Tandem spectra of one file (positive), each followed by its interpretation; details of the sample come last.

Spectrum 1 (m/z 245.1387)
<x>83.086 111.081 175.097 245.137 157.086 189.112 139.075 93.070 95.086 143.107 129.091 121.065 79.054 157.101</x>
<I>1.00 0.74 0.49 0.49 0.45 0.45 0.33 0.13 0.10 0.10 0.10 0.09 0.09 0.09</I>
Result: C12H21O5+; most likely C12H20O5 as [M+H]+. No structure assigned. (p = 0.85). tR 5.6 min.
Peak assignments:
  79.054: C6H7+ (C6H14O5 lost)
  83.086: C6H11+ (C6H10O5 lost)
  93.070: C7H9+ (C5H12O5 lost)
  95.086: C7H11+ (C5H10O5 lost)
  111.081: C7H11O+ (C5H10O4 lost)
  121.065: C8H9O+ (C4H12O4 lost)
  129.091: C7H13O2+ (C5H8O3 lost)
  139.075: C8H11O2+ (C4H10O3 lost)
  143.107: C8H15O2+ (C4H6O3 lost)
  157.086: C8H13O3+ (C4H8O2 lost)
  175.097: C8H15O4+ (C4H6O lost)
  189.112: C9H17O4+ (C3H4O lost)
  245.137: precursor

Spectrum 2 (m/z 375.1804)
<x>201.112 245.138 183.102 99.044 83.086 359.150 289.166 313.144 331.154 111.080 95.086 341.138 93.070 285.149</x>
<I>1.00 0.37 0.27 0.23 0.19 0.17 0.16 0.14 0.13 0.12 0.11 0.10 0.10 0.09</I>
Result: Formula candidates: C21H27O6+ (score 0.85, explains 91%). If C21H27O6+: peaks explained: 359.150 C20H23O6+, 341.138 C20H21O5+, 331.154 C19H23O5+, 313.144 C19H21O4+, 285.149 C18H21O3+, 245.138 C12H21O5+, 201.112 C10H17O4+, 183.102 C10H15O3+, 111.080 C7H11O+, 99.044 C5H7O2+, 95.086 C7H11+, 93.070 C7H9+, 83.086 C6H11+. tR 5.7 min.

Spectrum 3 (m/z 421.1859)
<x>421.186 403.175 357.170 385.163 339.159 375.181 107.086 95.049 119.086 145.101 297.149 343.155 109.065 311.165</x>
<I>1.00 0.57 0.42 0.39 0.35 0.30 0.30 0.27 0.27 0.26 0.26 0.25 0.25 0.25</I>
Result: C22H29O8+; most likely C22H28O8 as [M+H]+. No structure assigned. (p = 0.88). tR 6.1 min.
Peak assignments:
  95.049: C6H7O+
  107.086: C8H11+
  109.065: C7H9O+
  119.086: C9H11+
  145.101: C11H13+
  297.149: C19H21O3+ (C3H8O5 lost)
  311.165: C20H23O3+ (C2H6O5 lost)
  339.159: C21H23O4+ (CH6O4 lost)
  343.155: C20H23O5+ (C2H6O3 lost)
  357.170: C21H25O5+ (CH2O2 + H2O lost)
  375.181: C21H27O6+ (CH2O2 lost)
  403.175: C22H27O7+ (H2O lost)
  421.186: precursor

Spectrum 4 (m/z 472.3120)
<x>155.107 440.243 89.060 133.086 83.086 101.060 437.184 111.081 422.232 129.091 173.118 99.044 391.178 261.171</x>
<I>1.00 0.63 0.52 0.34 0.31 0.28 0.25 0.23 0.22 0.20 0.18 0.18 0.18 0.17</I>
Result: C21H46NO10+; most likely C21H42O10 as [M+NH4]+. No structure assigned. A better scan would help confirm this. (p = 0.90). tR 5.8 min.
Peak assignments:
  83.086: C6H11+
  89.060: C4H9O2+
  99.044: C5H7O2+
  101.060: C5H9O2+
  111.081: C7H11O+
  129.091: C7H13O2+
  133.086: C6H13O3+
  155.107: C9H15O2+
  173.118: C9H17O3+

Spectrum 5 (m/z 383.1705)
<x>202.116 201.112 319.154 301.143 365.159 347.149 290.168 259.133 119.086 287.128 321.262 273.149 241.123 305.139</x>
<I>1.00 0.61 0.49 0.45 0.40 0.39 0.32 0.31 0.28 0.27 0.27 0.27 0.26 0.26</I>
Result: C19H27O8+; most likely C19H26O8 as [M+H]+. No structure assigned. (p = 0.94). tR 5.7 min.
Peak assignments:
  119.086: C9H11+
  201.112: C10H17O4+ (C9H10O4 lost)
  241.123: C16H17O2+ (C3H10O6 lost)
  259.133: C16H19O3+ (C3H8O5 lost)
  273.149: C17H21O3+ (C2H6O5 lost)
  287.128: C17H19O4+ (C2H8O4 lost)
  301.143: C18H21O4+ (CH6O4 lost)
  305.139: C17H21O5+ (C2H6O3 lost)
  319.154: C18H23O5+ (CH2O2 + H2O lost)
  347.149: C19H23O6+ (2 H2O lost)
  365.159: C19H25O7+ (H2O lost)

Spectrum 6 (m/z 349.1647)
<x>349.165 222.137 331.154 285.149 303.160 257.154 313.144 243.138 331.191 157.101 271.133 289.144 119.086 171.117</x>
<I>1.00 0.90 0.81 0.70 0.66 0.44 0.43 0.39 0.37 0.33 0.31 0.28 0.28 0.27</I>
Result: C19H25O6+; most likely C19H24O6 as [M+H]+. No structure assigned. (p = 0.86). tR 6.2 min.
Peak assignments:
  119.086: C9H11+
  157.101: C12H13+ (C7H12O6 lost)
  171.117: C13H15+ (C6H10O6 lost)
  243.138: C16H19O2+ (C3H6O4 lost)
  257.154: C17H21O2+ (C2H4O4 lost)
  271.133: C17H19O3+ (C2H6O3 lost)
  285.149: C18H21O3+ (CH2O2 + H2O lost)
  289.144: C17H21O4+ (C2H4O2 lost)
  303.160: C18H23O4+ (CH2O2 lost)
  313.144: C19H21O4+ (2 H2O lost)
  331.154: C19H23O5+ (H2O lost)
  349.165: precursor

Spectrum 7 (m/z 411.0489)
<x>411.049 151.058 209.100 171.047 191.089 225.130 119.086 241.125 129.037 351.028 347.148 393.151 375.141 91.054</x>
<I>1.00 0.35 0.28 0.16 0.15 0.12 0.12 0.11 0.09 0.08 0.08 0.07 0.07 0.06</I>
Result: Losses from the precursor: C2H4O2 to 351.028. Fragments with one fitting formula: 119.086 C9H11+, 91.054 C7H7+. Often a marker: 91.054 (benzyl or tropylium); isomers are possible. tR 5.7 min.

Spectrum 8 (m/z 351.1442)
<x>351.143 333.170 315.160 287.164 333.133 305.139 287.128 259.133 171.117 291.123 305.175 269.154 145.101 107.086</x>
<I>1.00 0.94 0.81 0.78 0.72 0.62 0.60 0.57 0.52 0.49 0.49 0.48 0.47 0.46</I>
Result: C18H23O7+; most likely C18H22O7 as [M+H]+. No structure assigned. (p = 0.86). tR 6.0 min.
Peak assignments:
  107.086: C8H11+
  145.101: C11H13+
  171.117: C13H15+ (C5H8O7 lost)
  259.133: C16H19O3+ (C2H4O4 lost)
  287.128: C17H19O4+ (CH2O2 + H2O lost)
  291.123: C16H19O5+ (C2H4O2 lost)
  305.139: C17H21O5+ (CH2O2 lost)
  333.133: C18H21O6+ (H2O lost)
  351.143: precursor

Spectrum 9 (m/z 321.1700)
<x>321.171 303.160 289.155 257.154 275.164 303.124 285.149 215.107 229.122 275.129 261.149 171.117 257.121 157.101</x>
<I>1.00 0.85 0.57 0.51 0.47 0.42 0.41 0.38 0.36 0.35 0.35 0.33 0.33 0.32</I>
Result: C18H25O5+; most likely C18H24O5 as [M+H]+. No structure assigned. (p = 0.89). tR 5.8 min.
Peak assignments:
  157.101: C12H13+ (C6H12O5 lost)
  171.117: C13H15+ (C5H10O5 lost)
  215.107: C14H15O2+ (C4H10O3 lost)
  229.122: C15H17O2+ (C3H8O3 lost)
  257.154: C17H21O2+ (CH2O2 + H2O lost)
  261.149: C16H21O3+ (C2H4O2 lost)
  275.129: C16H19O4+ (C2H6O lost)
  275.164: C17H23O3+ (CH2O2 lost)
  285.149: C18H21O3+ (2 H2O lost)
  303.160: C18H23O4+ (H2O lost)
  321.171: precursor

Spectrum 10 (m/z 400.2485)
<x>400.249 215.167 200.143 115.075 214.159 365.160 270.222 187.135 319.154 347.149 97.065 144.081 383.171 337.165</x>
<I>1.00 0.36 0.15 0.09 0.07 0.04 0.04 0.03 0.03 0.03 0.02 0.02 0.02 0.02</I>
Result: Ion formula probably C24H34NO4+. (p = 0.90). tR 5.8 min.
Peak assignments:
  97.065: C6H9O+
  115.075: C6H11O2+
  144.081: C10H10N+
  200.143: C14H18N+
  214.159: C15H20N+ (C9H14O4 lost)
  215.167: C15H21N+•
  270.222: C19H28N+ (C5H6O4 lost)
  400.249: precursor

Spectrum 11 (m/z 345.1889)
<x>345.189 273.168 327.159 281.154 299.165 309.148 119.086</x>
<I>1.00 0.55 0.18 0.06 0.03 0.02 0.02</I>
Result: C15H30NaO7+; most likely C15H30O7 as [M+Na]+. No structure assigned. A better scan would help confirm this. (p = 0.89). tR 5.6 min.
Possible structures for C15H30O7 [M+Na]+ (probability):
  CCCCOCCOCCOCCOCCOCCC(=O)O (9%)
  CC(O)COC(C)COC(C)COC(C)COCCC(=O)O (9%)
  CC(O)COC(C)COC(C)COC(C)COC(C)C(=O)O (in silico) (6%)
  something else (76%)
Peak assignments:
  119.086: C9H11+
  273.168: C12H26NaO5+ (C3H4O2 lost)
  345.189: precursor

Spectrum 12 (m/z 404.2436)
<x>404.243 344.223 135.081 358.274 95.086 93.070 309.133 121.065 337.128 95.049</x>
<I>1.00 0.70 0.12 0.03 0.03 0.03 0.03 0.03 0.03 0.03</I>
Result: C23H34NO5+; most likely C23H33NO5 as [M+H]+. No structure assigned. (p = 0.89). tR 6.1 min.
Peak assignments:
  93.070: C7H9+
  95.049: C6H7O+
  95.086: C7H11+
  121.065: C8H9O+
  135.081: C9H11O+
  344.223: C21H30NO3+ (C2H4O2 lost)
  404.243: precursor

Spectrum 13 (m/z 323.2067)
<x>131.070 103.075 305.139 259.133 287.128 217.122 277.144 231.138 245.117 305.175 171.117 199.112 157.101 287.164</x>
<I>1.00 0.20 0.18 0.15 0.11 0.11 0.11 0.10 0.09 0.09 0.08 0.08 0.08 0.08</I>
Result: Ion formula probably C15H31O7+. (p = 0.59). tR 5.6 min.
Peak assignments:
  103.075: C5H11O2+
  131.070: C6H11O3+ (C9H20O4 lost)
  157.101: C12H13+ (C3H18O7 lost)
  171.117: C13H15+ (C2H16O7 lost)

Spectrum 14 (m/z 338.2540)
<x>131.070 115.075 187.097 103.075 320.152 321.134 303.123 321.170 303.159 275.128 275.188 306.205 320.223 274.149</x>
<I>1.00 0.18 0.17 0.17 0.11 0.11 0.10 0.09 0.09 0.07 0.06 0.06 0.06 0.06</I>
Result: Ion formula probably C16H36NO6+. A better scan would help confirm this. (p = 0.75). tR 5.7 min.
Peak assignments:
  103.075: C5H11O2+
  115.075: C6H11O2+
  131.070: C6H11O3+

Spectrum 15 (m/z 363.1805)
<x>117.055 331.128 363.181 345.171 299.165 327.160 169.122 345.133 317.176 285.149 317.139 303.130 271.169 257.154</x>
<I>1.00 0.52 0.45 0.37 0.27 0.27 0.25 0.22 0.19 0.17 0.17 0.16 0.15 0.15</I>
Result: C20H27O6+; most likely C20H26O6 as [M+H]+. No structure assigned. (p = 0.86). tR 6.1 min.
Peak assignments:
  117.055: C5H9O3+
  169.122: C10H17O2+ (C10H10O4 lost)
  257.154: C17H21O2+ (C3H6O4 lost)
  271.169: C18H23O2+ (C2H4O4 lost)
  285.149: C18H21O3+ (C2H6O3 lost)
  299.165: C19H23O3+ (CH2O2 + H2O lost)
  317.139: C18H21O5+ (C2H6O lost)
  317.176: C19H25O4+ (CH2O2 lost)
  327.160: C20H23O4+ (2 H2O lost)
  345.171: C20H25O5+ (H2O lost)
  363.181: precursor

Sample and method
Source given for the study: environmental samples
Acquired on: Q Exactive
Study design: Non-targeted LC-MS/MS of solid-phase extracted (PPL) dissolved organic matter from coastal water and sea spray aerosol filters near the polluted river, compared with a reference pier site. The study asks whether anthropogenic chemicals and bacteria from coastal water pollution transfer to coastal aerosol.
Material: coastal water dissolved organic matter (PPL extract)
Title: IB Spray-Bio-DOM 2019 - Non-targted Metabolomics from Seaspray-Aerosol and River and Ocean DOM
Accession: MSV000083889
